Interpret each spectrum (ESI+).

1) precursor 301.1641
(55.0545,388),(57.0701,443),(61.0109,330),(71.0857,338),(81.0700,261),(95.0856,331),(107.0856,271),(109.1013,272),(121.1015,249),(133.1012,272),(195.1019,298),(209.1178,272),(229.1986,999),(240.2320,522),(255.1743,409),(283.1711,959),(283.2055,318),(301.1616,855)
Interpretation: Mass differences fit C6H12O6 to 121.1015. Fragments with one fitting formula: 133.1012 C10H13+, 121.1015 C9H13+, 109.1013 C8H13+, 107.0856 C8H11+, 95.0856 C7H11+, 81.0700 C6H9+, 71.0857 C5H11+, 57.0701 C4H9+, 55.0545 C4H7+. Retention time: 17.7 min.

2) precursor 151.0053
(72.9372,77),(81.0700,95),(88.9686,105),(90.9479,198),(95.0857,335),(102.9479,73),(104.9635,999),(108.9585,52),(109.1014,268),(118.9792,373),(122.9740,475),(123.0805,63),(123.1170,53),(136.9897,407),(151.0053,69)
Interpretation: Reads as inorganic or metal-containing ion. (p = 0.80). Retention time: 17.8 min.

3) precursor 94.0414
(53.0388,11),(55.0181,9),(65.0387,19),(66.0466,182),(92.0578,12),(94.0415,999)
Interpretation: Mass differences fit CO to 66.0466. Fragments with one fitting formula: 65.0387 C5H5+, 53.0388 C4H5+. Retention time: 17.8 min.

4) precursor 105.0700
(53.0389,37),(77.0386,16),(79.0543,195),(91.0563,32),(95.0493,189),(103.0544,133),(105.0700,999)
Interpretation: Composition C8H9+; not identified further. Retention time: 17.9 min.

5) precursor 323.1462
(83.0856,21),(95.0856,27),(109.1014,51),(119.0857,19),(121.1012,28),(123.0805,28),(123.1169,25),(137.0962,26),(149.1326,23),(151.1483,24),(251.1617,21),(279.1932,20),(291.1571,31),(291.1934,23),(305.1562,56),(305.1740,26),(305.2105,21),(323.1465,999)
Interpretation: Fragments with one fitting formula: 151.1483 C11H19+, 149.1326 C11H17+, 123.1169 C9H15+, 123.0805 C8H11O+, 121.1012 C9H13+, 119.0857 C9H11+, 109.1014 C8H13+, 95.0856 C7H11+, 83.0856 C6H11+. Retention time: 17.9 min.

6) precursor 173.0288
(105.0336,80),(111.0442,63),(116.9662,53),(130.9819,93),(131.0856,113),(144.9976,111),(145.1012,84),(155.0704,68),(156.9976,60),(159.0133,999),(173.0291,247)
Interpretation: Mass differences fit C2H4 to 144.9976. Fragments with one fitting formula: 111.0442 C6H7O2+. Retention time: 17.9 min.

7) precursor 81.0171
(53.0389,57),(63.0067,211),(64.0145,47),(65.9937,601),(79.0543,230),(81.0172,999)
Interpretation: Mass differences fit H2O to 63.0067. Retention time: 17.9 min.

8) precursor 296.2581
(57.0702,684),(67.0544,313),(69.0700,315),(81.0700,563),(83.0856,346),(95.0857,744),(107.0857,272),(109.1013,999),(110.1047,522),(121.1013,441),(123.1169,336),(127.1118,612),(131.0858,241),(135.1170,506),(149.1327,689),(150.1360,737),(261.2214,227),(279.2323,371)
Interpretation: Tentatively the lipid FA 18:3 (C18H30O2, [M+NH4]+). (p = 0.67). Retention time: 17.9 min.
Fragment ions: 279.2323: C18H31O2+ (loss of NH3); 261.2214: C18H29O+ (loss of H2O + NH3); 149.1327: C11H17+; 135.1170: C10H15+; 131.0858: C10H11+; 127.1118: C8H15O+; 123.1169: C9H15+; 121.1013: C9H13+; 109.1013: C8H13+; 107.0857: C8H11+; 95.0857: C7H11+; 83.0856: C6H11+; 81.0700: C6H9+; 69.0700: C5H9+; 67.0544: C5H7+; 57.0702: C4H9+

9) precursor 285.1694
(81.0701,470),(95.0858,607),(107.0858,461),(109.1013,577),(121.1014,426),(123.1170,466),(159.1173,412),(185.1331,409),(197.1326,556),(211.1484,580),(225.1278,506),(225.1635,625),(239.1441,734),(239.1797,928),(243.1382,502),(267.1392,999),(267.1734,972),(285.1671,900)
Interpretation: Best ion formula, uncertain: C15H25O5+. This spectrum alone may not be enough to confirm it. (p = 0.63). Retention time: 18.0 min.
Fragment ions: 285.1671: C15H25O5+ (precursor); 185.1331: C14H17+; 159.1173: C12H15+; 123.1170: C9H15+; 121.1014: C9H13+; 109.1013: C8H13+; 107.0858: C8H11+; 95.0858: C7H11+; 81.0701: C6H9+

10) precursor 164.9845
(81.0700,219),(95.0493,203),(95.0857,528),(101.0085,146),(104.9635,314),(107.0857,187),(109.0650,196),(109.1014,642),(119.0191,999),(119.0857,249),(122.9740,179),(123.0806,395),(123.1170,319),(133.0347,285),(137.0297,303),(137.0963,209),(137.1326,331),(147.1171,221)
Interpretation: Mass differences fit C2H2O to 122.9740, C2H4O2 to 104.9635. Retention time: 18.0 min.

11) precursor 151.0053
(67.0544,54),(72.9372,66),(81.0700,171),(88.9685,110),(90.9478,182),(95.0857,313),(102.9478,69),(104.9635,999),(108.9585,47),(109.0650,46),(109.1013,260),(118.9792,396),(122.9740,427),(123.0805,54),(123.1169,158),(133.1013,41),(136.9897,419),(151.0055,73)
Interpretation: Reads as inorganic or metal-containing ion. (p = 0.80). Retention time: 18.0 min.

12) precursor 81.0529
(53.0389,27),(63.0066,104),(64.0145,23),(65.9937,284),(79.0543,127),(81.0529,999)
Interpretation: Best ion formula, uncertain: C5H6N+. What was isolated is the M+1 isotope of that ion. Retention time: 18.0 min.

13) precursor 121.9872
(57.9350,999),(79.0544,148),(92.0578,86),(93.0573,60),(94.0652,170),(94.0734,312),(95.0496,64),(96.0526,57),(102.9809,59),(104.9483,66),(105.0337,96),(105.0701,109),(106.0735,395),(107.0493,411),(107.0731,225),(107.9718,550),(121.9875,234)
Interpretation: Reads as inorganic or metal-containing ion. A better scan would help confirm this. (p = 0.78). Retention time: 18.1 min.

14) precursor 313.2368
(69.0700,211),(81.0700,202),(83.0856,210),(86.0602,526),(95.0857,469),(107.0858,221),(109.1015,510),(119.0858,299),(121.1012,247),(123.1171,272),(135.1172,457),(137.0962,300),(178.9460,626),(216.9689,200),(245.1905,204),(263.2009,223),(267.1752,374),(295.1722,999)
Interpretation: Best ion formula, uncertain: C18H33O4+. A better scan would help confirm this. (p = 0.89). Retention time: 18.1 min.
Fragment ions: 263.2009: C17H27O2+ (loss of CH6O2); 245.1905: C17H25O+ (loss of CH8O3); 137.0962: C9H13O+; 135.1172: C10H15+; 123.1171: C9H15+; 121.1012: C9H13+; 119.0858: C9H11+; 109.1015: C8H13+; 107.0858: C8H11+; 95.0857: C7H11+; 83.0856: C6H11+; 81.0700: C6H9+; 69.0700: C5H9+

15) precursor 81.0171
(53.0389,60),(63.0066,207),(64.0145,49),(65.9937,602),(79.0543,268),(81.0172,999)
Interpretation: Mass differences fit H2O to 63.0066. Retention time: 18.1 min.

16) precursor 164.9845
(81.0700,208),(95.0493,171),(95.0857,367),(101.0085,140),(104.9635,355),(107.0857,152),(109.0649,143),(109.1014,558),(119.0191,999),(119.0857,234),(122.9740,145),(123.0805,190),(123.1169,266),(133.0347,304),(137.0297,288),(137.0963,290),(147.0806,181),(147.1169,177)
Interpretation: Mass differences fit C2H2O to 122.9740, C2H4O2 to 104.9635. Retention time: 18.2 min.

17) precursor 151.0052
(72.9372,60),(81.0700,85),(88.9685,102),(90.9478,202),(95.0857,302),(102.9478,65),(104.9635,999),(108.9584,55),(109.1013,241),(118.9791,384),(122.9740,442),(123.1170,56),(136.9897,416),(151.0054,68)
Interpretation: Reads as inorganic or metal-containing ion. (p = 0.80). Retention time: 18.2 min.

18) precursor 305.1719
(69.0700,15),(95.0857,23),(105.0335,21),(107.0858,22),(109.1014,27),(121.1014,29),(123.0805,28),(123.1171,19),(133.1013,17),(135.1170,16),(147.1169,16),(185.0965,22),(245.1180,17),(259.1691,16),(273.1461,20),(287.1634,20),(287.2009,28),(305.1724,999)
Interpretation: Best ion formula, uncertain: C16H26NaO4+. (p = 0.59). Retention time: 18.2 min.
Fragment ions: 305.1724: C16H26NaO4+ (precursor); 287.1634: C16H24NaO3+ (loss of H2O); 273.1461: C15H22NaO3+ (loss of CH4O); 185.0965: C13H13O+; 147.1169: C11H15+; 135.1170: C10H15+; 133.1013: C10H13+; 123.1171: C9H15+; 123.0805: C8H11O+; 121.1014: C9H13+; 109.1014: C8H13+; 107.0858: C8H11+; 105.0335: C7H5O+; 95.0857: C7H11+; 69.0700: C5H9+

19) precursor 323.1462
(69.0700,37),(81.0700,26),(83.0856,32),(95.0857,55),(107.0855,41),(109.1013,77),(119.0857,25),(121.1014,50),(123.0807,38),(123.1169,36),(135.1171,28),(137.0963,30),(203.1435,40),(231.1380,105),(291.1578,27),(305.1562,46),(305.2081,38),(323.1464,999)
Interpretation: C15H24NaO6+; most likely C15H24O6 as [M+Na]+. No structure assigned. (p = 0.87). Retention time: 18.2 min.
Fragment ions: 323.1464: C15H24NaO6+ (precursor); 231.1380: C15H19O2+ (loss of H5NaO4); 203.1435: C14H19O+; 137.0963: C9H13O+; 135.1171: C10H15+; 123.1169: C9H15+; 123.0807: C8H11O+; 121.1014: C9H13+; 119.0857: C9H11+; 109.1013: C8H13+; 107.0855: C8H11+; 95.0857: C7H11+; 83.0856: C6H11+; 81.0700: C6H9+; 69.0700: C5H9+

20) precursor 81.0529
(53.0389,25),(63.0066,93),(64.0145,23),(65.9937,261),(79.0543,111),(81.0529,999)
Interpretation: Best ion formula, uncertain: C5H6N+. What was isolated is the M+1 isotope of that ion. Retention time: 18.2 min.

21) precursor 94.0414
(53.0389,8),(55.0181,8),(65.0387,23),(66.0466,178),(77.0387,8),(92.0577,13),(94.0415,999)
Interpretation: Mass differences fit CO to 66.0466. Fragments with one fitting formula: 65.0387 C5H5+. Retention time: 18.2 min.

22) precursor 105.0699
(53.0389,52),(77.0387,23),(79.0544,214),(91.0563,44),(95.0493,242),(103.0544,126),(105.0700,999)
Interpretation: Composition C8H9+; not identified further. Retention time: 18.2 min.

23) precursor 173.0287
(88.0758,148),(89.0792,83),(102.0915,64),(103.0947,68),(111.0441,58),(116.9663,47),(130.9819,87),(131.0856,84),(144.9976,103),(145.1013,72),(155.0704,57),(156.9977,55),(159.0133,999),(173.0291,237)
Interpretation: Mass differences fit C2H4 to 144.9976. Fragments with one fitting formula: 111.0441 C6H7O2+. Retention time: 18.3 min.

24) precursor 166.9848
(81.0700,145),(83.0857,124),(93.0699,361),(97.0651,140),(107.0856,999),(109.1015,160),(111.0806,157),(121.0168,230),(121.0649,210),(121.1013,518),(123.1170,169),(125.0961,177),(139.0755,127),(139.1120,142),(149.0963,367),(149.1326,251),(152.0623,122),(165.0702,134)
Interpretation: Reads as inorganic or metal-containing ion. A better scan would help confirm this. (p = 0.78). Retention time: 18.3 min.

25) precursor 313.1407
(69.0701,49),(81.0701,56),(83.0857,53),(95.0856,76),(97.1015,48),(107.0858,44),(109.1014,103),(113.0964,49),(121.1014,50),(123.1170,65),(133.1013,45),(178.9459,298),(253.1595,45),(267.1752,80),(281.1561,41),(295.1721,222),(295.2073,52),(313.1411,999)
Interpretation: Composition C17H22NaO4+; not identified further. This ion alone may not settle the call. (p = 0.93). Retention time: 18.3 min.
Fragment ions: 313.1411: C17H22NaO4+ (precursor); 133.1013: C10H13+; 123.1170: C9H15+; 121.1014: C9H13+; 113.0964: C7H13O+; 109.1014: C8H13+; 107.0858: C8H11+; 97.1015: C7H13+; 95.0856: C7H11+; 83.0857: C6H11+; 81.0701: C6H9+; 69.0701: C5H9+

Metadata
Instrument: Q Exactive HF
This injection: material: river surface water; setting: river, Luxembourg monitoring; method: LC-HRMS Q Exactive HF, positive mode; extract: solid-phase extraction (HLB disk), acetonitrile/water 10:90
Project: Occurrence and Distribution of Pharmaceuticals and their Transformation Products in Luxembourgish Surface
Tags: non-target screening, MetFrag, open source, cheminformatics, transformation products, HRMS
